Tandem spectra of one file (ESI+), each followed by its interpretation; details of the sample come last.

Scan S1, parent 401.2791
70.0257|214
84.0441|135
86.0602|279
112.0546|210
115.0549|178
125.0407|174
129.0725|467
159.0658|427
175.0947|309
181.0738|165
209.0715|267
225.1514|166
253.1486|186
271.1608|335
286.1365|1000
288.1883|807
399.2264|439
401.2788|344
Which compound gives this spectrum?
Low-mass fragments fit 115.0549 C9H7+, 86.0602 C4H8NO+, 84.0441 C4H6NO+. Formula: undetermined. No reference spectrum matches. Retention time: 1.3 min.

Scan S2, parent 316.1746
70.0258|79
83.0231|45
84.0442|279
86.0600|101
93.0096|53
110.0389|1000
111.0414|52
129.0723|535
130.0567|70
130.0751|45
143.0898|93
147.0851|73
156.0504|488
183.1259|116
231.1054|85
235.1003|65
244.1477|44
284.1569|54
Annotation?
Low-mass fragments fit 86.0600 C4H8NO+, 84.0442 C4H6NO+. Formula: undetermined. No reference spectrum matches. Retention time: 0.3 min.

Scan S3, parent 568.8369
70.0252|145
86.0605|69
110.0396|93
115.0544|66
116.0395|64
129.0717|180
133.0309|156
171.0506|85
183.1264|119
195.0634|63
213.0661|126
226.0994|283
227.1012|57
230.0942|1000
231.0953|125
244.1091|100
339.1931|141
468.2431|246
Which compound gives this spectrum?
Low-mass fragments fit 115.0544 C9H7+, 86.0605 C4H8NO+. Formula: undetermined. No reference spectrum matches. Retention time: 4.8 min.

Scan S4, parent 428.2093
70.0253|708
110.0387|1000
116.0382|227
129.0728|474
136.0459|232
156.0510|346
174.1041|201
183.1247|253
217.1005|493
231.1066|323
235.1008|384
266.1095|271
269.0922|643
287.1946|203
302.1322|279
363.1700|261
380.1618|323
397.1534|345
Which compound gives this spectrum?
Formula: undetermined. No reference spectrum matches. Retention time: 4.4 min.

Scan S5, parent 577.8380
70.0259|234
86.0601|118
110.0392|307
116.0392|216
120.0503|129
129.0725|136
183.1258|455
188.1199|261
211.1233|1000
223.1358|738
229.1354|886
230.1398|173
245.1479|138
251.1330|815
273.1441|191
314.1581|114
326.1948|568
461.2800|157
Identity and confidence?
Low-mass fragments fit 86.0601 C4H8NO+. Formula: undetermined. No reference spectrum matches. Retention time: 4.0 min.

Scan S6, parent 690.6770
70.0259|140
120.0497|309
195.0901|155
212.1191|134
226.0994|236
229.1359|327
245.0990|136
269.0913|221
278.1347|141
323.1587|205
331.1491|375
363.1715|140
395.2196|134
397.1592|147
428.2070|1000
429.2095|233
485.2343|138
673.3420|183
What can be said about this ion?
Formula: undetermined. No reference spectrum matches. Retention time: 3.8 min.

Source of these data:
Organism or sample type: Paenibacillus
Instrument: impact HD
Time: 48 h
Medium: BHI
Material: bacterial culture extract
Treatment: coffee extract
Data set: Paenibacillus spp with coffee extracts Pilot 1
Keywords: Paenibacillus, Coffee
Accession: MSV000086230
